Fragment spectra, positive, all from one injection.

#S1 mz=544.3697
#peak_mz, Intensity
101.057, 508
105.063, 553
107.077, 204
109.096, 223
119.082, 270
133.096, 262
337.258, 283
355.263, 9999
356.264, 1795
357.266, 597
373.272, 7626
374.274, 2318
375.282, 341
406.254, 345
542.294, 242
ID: C32H50NO6+; most likely C32H46O6 as [M+NH4]+. No structure assigned. Likely class: Steroids and steroid derivatives. It comes off at 19.8 min.
Peak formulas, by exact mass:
- m/z 373.272 C24H37O3+
- m/z 355.263 C24H35O2+

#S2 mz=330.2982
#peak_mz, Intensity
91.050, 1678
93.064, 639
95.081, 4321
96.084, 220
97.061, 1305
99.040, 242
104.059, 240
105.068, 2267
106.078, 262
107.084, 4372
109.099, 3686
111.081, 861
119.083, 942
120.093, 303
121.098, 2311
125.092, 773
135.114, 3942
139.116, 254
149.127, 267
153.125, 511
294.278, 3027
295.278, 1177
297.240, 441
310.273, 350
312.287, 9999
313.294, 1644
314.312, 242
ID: Best ion formula, uncertain: C19H40NO3+. It comes off at 19.8 min.
Peak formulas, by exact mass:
- m/z 312.287 C19H38NO2+ (loss of H2O)
- m/z 294.278 C19H36NO+ (loss of 2 H2O)
- m/z 153.125 C10H17O+
- m/z 135.114 C10H15+
- m/z 111.081 C7H11O+
- m/z 109.099 C8H13+
- m/z 107.084 C8H11+
- m/z 105.068 C8H9+

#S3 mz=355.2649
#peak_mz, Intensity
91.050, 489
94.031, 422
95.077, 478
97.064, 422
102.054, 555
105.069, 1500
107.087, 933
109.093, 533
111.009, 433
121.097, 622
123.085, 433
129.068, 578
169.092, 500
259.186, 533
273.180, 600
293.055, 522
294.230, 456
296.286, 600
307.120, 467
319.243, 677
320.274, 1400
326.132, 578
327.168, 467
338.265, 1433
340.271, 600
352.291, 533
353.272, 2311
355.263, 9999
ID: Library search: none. Formula: undetermined. Losses from the precursor: 2 H2O to 319.243. Small ions: 107.087 C8H11+, 102.054 C4H8NO2+. It comes off at 19.8 min.

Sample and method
Species: Bacteria (unidentified marine isolate)
Acquired on: micrOTOF-Q II
Sample metadata: extract: ethyl acetate; insecticidal activity class: C; medium: A1 liquid medium; method: C18 reverse phase, ESI positive, micrOTOF-Q II; material: bacterial culture extract
Title: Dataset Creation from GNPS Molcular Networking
